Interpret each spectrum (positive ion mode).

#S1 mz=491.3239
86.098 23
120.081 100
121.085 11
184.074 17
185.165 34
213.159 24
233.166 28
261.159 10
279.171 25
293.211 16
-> Tentatively CC(C)CC(N)C(=O)NC(CC(C)C)C(=O)NC(C(=O)NC(Cc1ccccc1)C(=O)O)C(C)C or a related isomer (C26H42N4O5, [M+H]+). Retention 4.0 min.
Assigned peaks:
  m/z 120.081 C8H10N+
  m/z 184.074 C9H12O4+•
  m/z 185.165 C10H21N2O+
  m/z 233.166 C14H21N2O+
  m/z 279.171 C15H23N2O3+

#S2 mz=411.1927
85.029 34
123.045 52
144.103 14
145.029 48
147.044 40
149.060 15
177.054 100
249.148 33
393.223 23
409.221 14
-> C23H27N2O5+; most likely C23H26N2O5 as [M+H]+. No structure assigned. Retention 4.0 min.

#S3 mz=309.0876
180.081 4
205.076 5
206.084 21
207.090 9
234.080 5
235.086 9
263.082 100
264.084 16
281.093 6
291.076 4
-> Likely Flazin, O=C(O)c1cc2c([nH]c3ccccc32)c(-c2ccc(CO)o2)n1 (C17H12N2O4, [M+H]+). Retention 4.0 min.
Chance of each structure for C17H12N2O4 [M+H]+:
  Flazin, O=C(O)c1cc2c([nH]c3ccccc32)c(-c2ccc(CO)o2)n1, p=81%
  something else, p=19%
Assigned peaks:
  m/z 205.076 C14H9N2+ loss of C3H4O4
  m/z 206.084 C14H10N2+•
  m/z 235.086 C15H11N2O+ loss of C2H2O3
  m/z 263.082 C16H11N2O2+ loss of CH2O2
  m/z 281.093 C16H13N2O3+ loss of CO

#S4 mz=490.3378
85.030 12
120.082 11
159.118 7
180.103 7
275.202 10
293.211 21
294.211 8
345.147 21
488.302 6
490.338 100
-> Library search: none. Formula: undetermined. Small ions: 159.118 C12H15+, 120.082 C8H10N+. Retention 4.0 min.

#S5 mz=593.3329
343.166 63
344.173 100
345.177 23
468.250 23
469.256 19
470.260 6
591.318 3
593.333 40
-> C33H45N4O6+; most likely C33H44N4O6 as [M+H]+. No structure assigned. Likely class: Tetrapyrroles and derivatives. Retention 4.1 min.
Chance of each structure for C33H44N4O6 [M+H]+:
  CCC1=C(C)C(Cc2[nH]c(C=C3N=C(CC4NC(=O)C(C)C4CC)C(C)=C3CCC(=O)O)c(CCC(=O)O)c2C)NC1=O (in silico), p=16%
  something else, p=84%
Assigned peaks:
  m/z 343.166 C19H23N2O4+
  m/z 344.173 C19H24N2O4+•
  m/z 468.250 C26H34N3O5+ loss of C7H11NO
  m/z 593.333 C33H45N4O6+ (precursor)

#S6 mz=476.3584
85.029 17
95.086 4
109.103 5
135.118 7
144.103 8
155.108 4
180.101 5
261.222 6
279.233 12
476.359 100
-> Tentatively the lipid CAR 18:0;O3 (C25H49NO7, [M+H]+). This scan alone may not settle the call. Retention 4.1 min.
Assigned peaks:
  m/z 85.029 C4H5O2+
  m/z 95.086 C7H11+
  m/z 135.118 C10H15+
  m/z 144.103 C7H14NO2+
  m/z 155.108 C9H15O2+
  m/z 261.222 C18H29O+
  m/z 476.359 C25H50NO7+ (precursor)

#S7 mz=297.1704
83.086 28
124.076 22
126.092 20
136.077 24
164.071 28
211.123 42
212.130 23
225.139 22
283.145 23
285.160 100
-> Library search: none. Formula: undetermined. Small ions: 136.077 C8H10NO+, 126.092 C7H12NO+, 83.086 C6H11+. Retention 4.1 min.

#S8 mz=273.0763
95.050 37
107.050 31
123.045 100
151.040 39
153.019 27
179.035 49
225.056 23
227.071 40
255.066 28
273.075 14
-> Tentatively BIDD:ER0071, O=C1c2c(O)cc(O)cc2OCC1c1ccc(O)cc1 (C15H12O5, [M+H]+). Retention 4.1 min.
Chance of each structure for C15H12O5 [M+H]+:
  BIDD:ER0071, O=C1c2c(O)cc(O)cc2OCC1c1ccc(O)cc1, p=52%
  6-Hydroxydihydrodaidzein, O=C1c2cc(O)c(O)cc2OCC1c1ccc(O)cc1, p=18%
  8-Hydroxydihydrodaidzein, O=C1c2ccc(O)c(O)c2OCC1c1ccc(O)cc1, p=5%
  7,8-dihydroxy-3-(4-hydroxyphenyl)-3,4-dihydrochromen-2-one, O=C1Oc2c(ccc(O)c2O)CC1c1ccc(O)cc1, p=4%
  something else, p=21%
Assigned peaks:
  m/z 95.050 C6H7O+ loss of C9H6O4
  m/z 107.050 C7H7O+ loss of C8H6O4
  m/z 123.045 C7H7O2+ loss of C8H6O3
  m/z 151.040 C8H7O3+ loss of C7H6O2
  m/z 153.019 C7H5O4+ loss of C8H8O
  m/z 179.035 C9H7O4+ loss of C6H6O
  m/z 225.056 C14H9O3+ loss of CH4O2
  m/z 227.071 C14H11O3+ loss of CH2O2
  m/z 255.066 C15H11O4+ loss of H2O
  m/z 273.075 C15H13O5+ (precursor)

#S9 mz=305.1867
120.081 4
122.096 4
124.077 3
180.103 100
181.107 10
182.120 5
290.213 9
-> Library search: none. Tentative formulas, best first: C17H25N2O3+ (51% of fragment height). Retention 4.2 min.

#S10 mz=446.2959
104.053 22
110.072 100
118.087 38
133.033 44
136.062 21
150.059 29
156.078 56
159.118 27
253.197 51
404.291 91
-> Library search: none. Formula: undetermined. Small ions: 159.118 C12H15+, 118.087 C5H12NO2+. Retention 4.2 min.

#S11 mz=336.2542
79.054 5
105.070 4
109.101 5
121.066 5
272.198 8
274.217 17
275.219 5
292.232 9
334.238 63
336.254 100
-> The ion is C20H34NO3+. Retention 4.2 min.

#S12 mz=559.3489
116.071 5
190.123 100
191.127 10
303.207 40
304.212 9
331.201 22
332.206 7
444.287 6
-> C30H47N4O6+; most likely C30H46N4O6 as [M+H]+. No structure assigned. Retention 4.2 min.
Assigned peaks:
  m/z 116.071 C5H10NO2+
  m/z 190.123 C12H16NO+
  m/z 303.207 C18H27N2O2+
  m/z 444.287 C25H38N3O4+ loss of C5H9NO2

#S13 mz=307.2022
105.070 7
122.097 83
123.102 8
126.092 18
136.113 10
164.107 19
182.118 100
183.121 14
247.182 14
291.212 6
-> Best ion formula, uncertain: C17H27N2O3+. Retention 4.3 min.
Assigned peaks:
  m/z 105.070 C8H9+
  m/z 122.097 C8H12N+ loss of C9H15NO3
  m/z 126.092 C7H12NO+ loss of C10H15NO2
  m/z 136.113 C9H14N+ loss of C8H13NO3
  m/z 164.107 C10H14NO+ loss of C7H13NO2
  m/z 182.118 C10H16NO2+ loss of C7H11NO
  m/z 247.182 C15H23N2O+ loss of C2H4O2

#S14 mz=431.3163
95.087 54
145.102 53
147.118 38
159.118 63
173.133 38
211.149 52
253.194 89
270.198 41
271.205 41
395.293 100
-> The ion is C27H43O4+. Retention 4.4 min.
Assigned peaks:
  m/z 95.087 C7H11+
  m/z 145.102 C11H13+
  m/z 147.118 C11H15+
  m/z 159.118 C12H15+
  m/z 173.133 C13H17+
  m/z 211.149 C16H19+
  m/z 270.198 C19H26O+•

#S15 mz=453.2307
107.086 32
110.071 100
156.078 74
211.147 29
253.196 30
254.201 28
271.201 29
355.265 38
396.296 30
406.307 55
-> Best ion formula, uncertain: C24H37O6S+. Another ion of the same compound would help confirm this. Retention 4.4 min.

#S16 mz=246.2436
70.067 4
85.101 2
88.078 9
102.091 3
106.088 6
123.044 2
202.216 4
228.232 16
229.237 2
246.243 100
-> C14H32NO2+; most likely C14H31NO2 as [M+H]+. No structure assigned. This scan alone may not settle the call. Retention 4.5 min.
Chance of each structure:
  3-(undecylamino)propane-1,2-diol, CCCCCCCCCCCNCC(O)CO as [M+H]+, p=9%
  Myristic acid, CCCCCCCCCCCCCC(=O)O as [M+NH4]+, p=8%
  CCCCCCCCCCOCC(O)CNC as [M+H]+ (in silico), p=5%
  something else, p=78%
Assigned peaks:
  m/z 85.101 C6H13+ loss of C8H19NO2
  m/z 106.088 C4H12NO2+ loss of C10H20
  m/z 228.232 C14H30NO+ loss of H2O
  m/z 246.243 C14H32NO2+ (precursor)

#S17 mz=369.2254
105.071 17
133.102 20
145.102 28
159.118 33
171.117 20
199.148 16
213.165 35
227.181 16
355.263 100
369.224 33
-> The ion is C18H34NaO6+. Another ion of the same compound would help confirm this. Retention 4.5 min.
Assigned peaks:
  m/z 105.071 C8H9+
  m/z 133.102 C10H13+
  m/z 145.102 C11H13+
  m/z 159.118 C12H15+
  m/z 171.117 C13H15+ loss of C5H19NaO6
  m/z 199.148 C15H19+ loss of C3H15NaO6
  m/z 213.165 C16H21+ loss of C2H13NaO6
  m/z 227.181 C17H23+ loss of CH11NaO6
  m/z 369.224 C18H34NaO6+ (precursor)

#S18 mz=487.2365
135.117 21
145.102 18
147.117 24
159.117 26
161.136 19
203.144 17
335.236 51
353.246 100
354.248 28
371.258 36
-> Best ion formula, uncertain: C24H39O8S+. This scan alone may not settle the call. Retention 4.6 min.

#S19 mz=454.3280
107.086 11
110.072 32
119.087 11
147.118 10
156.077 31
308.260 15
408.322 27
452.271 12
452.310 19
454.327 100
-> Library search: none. Tentative formulas, best first: C24H44N3O5+ (59% of fragment height). If right, neutral C24H43N3O5, [M+H]+. Assuming C24H44N3O5+: main product ions: 408.322 C23H42N3O3+, 308.260 C19H34NO2+, 156.077 C6H10N3O2+, 147.118 C11H15+, 110.072 C5H8N3+, 107.086 C8H11+. Precursor loses CH2O2 to 408.322. Retention 4.6 min.

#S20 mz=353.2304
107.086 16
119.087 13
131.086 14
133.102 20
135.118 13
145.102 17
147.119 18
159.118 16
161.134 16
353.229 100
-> Best ion formula, uncertain: C18H34NaO5+. This scan alone may not settle the call. Retention 4.6 min.
Assigned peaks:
  m/z 107.086 C8H11+
  m/z 119.087 C9H11+
  m/z 131.086 C10H11+
  m/z 133.102 C10H13+
  m/z 135.118 C10H15+
  m/z 145.102 C11H13+
  m/z 147.119 C11H15+
  m/z 159.118 C12H15+ loss of C6H19NaO5
  m/z 161.134 C12H17+ loss of C6H17NaO5
  m/z 353.229 C18H34NaO5+ (precursor)

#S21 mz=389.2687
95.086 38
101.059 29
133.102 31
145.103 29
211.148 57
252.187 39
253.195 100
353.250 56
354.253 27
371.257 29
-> C24H37O4+; most likely C24H40O6 as [M+H-2H2O]+. No structure assigned. Retention 4.7 min.
Chance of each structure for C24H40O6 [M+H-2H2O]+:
  CC(CCC(=O)O)C1C(O)CC2C3C(O)C(O)C4CC(O)CCC4(C)C3CCC21C (in silico), p=19%
  something else, p=81%
Assigned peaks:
  m/z 95.086 C7H11+
  m/z 133.102 C10H13+
  m/z 145.103 C11H13+
  m/z 211.148 C16H19+ loss of C8H18O4
  m/z 252.187 C19H24+•
  m/z 353.250 C24H33O2+ loss of 2 H2O

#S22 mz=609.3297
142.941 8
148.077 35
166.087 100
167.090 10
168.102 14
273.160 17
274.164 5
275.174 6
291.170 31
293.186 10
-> C33H45N4O7+; most likely C33H44N4O7 as [M+H]+. No structure assigned. Retention 4.7 min.
Chance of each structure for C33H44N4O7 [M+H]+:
  CCC1=C(C)C(Cc2[nH]c(Cc3[nH]c(CC4NC(=O)C(C)=C4CCO)c(C)c3CCC(=O)O)c(CCC(=O)O)c2C)NC1=O, p=6%
  CCC1C(=O)NC(Cc2[nH]c(Cc3[nH]c(C=C4NC(=O)C(C)C4CC)c(C)c3CCC(=O)O)c(CCC(=O)O)c2C)C1=CO, p=5%
  CCC1=C(C)C(O)(Cc2[nH]c(Cc3[nH]c(C=C4NC(=O)C(C)C4CC)c(C)c3CCC(=O)O)c(CCC(=O)O)c2C)NC1=O, p=4%
  something else, p=85%
Assigned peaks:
  m/z 148.077 C9H10NO+
  m/z 166.087 C9H12NO2+
  m/z 168.102 C9H14NO2+
  m/z 273.160 C16H21N2O2+
  m/z 291.170 C16H23N2O3+
  m/z 293.186 C16H25N2O3+

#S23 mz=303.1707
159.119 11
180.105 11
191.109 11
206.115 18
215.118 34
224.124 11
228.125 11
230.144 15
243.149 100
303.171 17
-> Tentatively CCC1=C(C)C(=O)NC1=Cc1[nH]c(C)c(CCC(=O)O)c1C or a related isomer (C17H22N2O3, [M+H]+). Likely class: Tetrapyrroles and derivatives. This scan alone may not settle the call. Retention 4.8 min.
Chance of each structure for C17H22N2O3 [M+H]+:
  CCC1=C(C)C(=O)NC1=Cc1[nH]c(C)c(CCC(=O)O)c1C, p=18%
  CCC1=C(CC)C(=Cc2[nH]cc(CCC(=O)O)c2C)NC1=O, p=4%
  CCC1=C(C)C(=O)NC1=Cc1cc(C)c(CCCC(=O)O)[nH]1, p=3%
  something else, p=75%
Assigned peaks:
  m/z 159.119 C12H15+ loss of C5H8N2O3
  m/z 191.109 C12H15O2+ loss of C5H8N2O
  m/z 243.149 C15H19N2O+ loss of C2H4O2
  m/z 303.171 C17H23N2O3+ (precursor)

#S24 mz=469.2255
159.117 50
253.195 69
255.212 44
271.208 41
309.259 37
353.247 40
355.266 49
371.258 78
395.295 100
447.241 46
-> C24H37O7S+; most likely C24H36O7S as [M+H]+. No structure assigned. This scan alone may not settle the call. Retention 4.8 min.
Assigned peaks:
  m/z 159.117 C12H15+
  m/z 253.195 C19H25+
  m/z 255.212 C19H27+
  m/z 271.208 C19H27O+ loss of C5H10O6S
  m/z 309.259 C23H33+ loss of CH4O7S
  m/z 371.258 C24H35O3+ loss of H2O4S

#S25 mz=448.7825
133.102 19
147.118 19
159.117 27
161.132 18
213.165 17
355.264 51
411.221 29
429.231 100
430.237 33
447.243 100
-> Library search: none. Formula: undetermined. Small ions: 159.117 C12H15+, 147.118 C11H15+, 133.102 C10H13+. Retention 4.9 min.

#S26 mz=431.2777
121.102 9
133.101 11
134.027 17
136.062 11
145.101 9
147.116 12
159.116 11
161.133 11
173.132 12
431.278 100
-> The ion is C24H40NaO5+. Retention 4.9 min.
Assigned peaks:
  m/z 121.102 C9H13+
  m/z 133.101 C10H13+
  m/z 145.101 C11H13+
  m/z 161.133 C12H17+
  m/z 431.278 C24H40NaO5+ (precursor)

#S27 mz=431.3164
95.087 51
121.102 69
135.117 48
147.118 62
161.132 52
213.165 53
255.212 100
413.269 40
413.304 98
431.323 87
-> The ion is C27H43O4+. Retention 5.0 min.

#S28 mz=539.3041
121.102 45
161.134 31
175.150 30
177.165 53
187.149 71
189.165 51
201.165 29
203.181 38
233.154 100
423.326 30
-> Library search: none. Tentative formulas, best first: C32H43O7+ (89% of fragment height). Assuming C32H43O7+: fragment formulas: 423.326 C29H43O2+, 233.154 C15H21O2+, 203.181 C15H23+, 201.165 C15H21+, 189.165 C14H21+, 187.149 C14H19+, 177.165 C13H21+, 175.150 C13H19+, 161.134 C12H17+, 121.102 C9H13+. Retention 5.1 min.

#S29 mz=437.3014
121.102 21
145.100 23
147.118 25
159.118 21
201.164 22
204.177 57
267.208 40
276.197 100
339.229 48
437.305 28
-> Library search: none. Tentative formulas, best first: C24H41N2O5+ (75% of fragment height). Small ions: 159.118 C12H15+, 147.118 C11H15+, 121.102 C9H13+. Retention 5.2 min.

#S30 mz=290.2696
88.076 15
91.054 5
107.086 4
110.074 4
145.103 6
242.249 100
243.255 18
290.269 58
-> C16H36NO3+; most likely C16H35NO3 as [M+H]+. No structure assigned. Likely class: Organonitrogen compounds. Retention 5.2 min.
Chance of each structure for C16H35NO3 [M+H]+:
  N,N-bis(2-hydroxyethyl)dodecan-1-amine oxide, CCCCCCCCCCCC[N+]([O-])(CCO)CCO, p=46%
  something else, p=54%
Assigned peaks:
  m/z 88.076 C4H10NO+
  m/z 91.054 C7H7+ loss of C9H29NO3
  m/z 107.086 C8H11+ loss of C8H25NO3
  m/z 242.249 C15H32NO+ loss of CH4O2
  m/z 290.269 C16H36NO3+ (precursor)

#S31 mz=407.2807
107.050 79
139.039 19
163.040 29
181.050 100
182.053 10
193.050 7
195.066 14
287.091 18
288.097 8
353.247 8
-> Best ion formula, uncertain: C24H39O5+. Retention 5.2 min.
Assigned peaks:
  m/z 107.050 C7H7O+
  m/z 139.039 C7H7O3+
  m/z 163.040 C9H7O3+
  m/z 181.050 C9H9O4+
  m/z 193.050 C10H9O4+
  m/z 195.066 C10H11O4+
  m/z 353.247 C24H33O2+ loss of 3 H2O

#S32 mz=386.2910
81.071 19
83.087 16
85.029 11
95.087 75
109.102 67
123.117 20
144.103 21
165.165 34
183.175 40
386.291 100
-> C21H40NO5+; most likely C21H39NO5 as [M+H]+. No structure assigned. Retention 5.3 min.
Assigned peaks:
  m/z 81.071 C6H9+
  m/z 83.087 C6H11+
  m/z 85.029 C4H5O2+
  m/z 95.087 C7H11+
  m/z 109.102 C8H13+
  m/z 123.117 C9H15+
  m/z 144.103 C7H14NO2+
  m/z 165.165 C12H21+
  m/z 183.175 C12H23O+
  m/z 386.291 C21H40NO5+ (precursor)

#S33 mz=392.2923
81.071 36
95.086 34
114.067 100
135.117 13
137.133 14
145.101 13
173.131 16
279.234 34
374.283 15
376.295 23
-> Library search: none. Tentative formulas, best first: C22H38N3O3+ (66% of fragment height). If right, neutral C22H37N3O3, [M+H]+. Assuming C22H38N3O3+: fragments: 374.283 C22H36N3O2+, 279.234 C18H31O2+, 137.133 C10H17+, 135.117 C10H15+, 114.067 C4H8N3O+, 95.086 C7H11+, 81.071 C6H9+. Precursor loses H2O to 374.283. Retention 5.3 min.

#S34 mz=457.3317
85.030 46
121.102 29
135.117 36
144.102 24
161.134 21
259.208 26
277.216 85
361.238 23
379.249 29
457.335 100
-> The ion is C29H45O4+. This scan alone may not settle the call. Retention 5.3 min.
Assigned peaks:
  m/z 85.030 C4H5O2+
  m/z 121.102 C9H13+
  m/z 135.117 C10H15+
  m/z 161.134 C12H17+
  m/z 259.208 C18H27O+ loss of C11H18O3
  m/z 277.216 C18H29O2+ loss of C11H16O2
  m/z 361.238 C22H33O4+ loss of C7H12
  m/z 457.335 C29H45O4+ (precursor)

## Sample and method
Sample origin: Mus musculus
Instrument: maXis
Sample metadata: method: C18 reverse phase, positive ESI, Bruker maXis Impact; treatment: Salmonella infection; sex: female; time: day 10; extract: 50% methanol; material: feces; health: healthy
Dataset: SEED - Mouse Fecal Samples
MassIVE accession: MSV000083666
